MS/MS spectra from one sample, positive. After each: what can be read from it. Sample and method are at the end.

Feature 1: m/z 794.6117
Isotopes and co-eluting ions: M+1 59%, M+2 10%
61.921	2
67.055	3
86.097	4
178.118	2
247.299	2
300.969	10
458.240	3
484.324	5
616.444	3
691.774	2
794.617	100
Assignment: Low-mass fragments fit 86.097 C5H12N+, 67.055 C5H7+. No formula scored well. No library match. Retention 497 s. Energy setting: 40.

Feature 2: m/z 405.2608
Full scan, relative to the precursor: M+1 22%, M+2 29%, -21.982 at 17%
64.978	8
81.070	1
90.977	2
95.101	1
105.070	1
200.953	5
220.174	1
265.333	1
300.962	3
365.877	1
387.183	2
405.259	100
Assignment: Low-mass fragments fit 105.070 C8H9+, 81.070 C6H9+. No formula scored well. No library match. Retention 498 s. Energy setting: 40.

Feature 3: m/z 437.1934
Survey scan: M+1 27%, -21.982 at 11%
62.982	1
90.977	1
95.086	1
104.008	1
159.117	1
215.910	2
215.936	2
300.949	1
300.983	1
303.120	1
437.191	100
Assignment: Low-mass fragments fit 159.117 C12H15+, 95.086 C7H11+. No formula scored well. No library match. Retention 497 s. Energy setting: 40.

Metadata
Source: Triticum aestivum
Acquired on: Thermo Q Exactive HF-X Orbitrap
Material: grain
Method: positive polarity, C18
Strain: Zhengmai 7698
Extract: 80% methanol
Run details: chromatography: Reversed phase; Thermo Hypersil GOLD C18 (100 x 2.1mm, 1.9um); sample source: wheat grains
Dataset: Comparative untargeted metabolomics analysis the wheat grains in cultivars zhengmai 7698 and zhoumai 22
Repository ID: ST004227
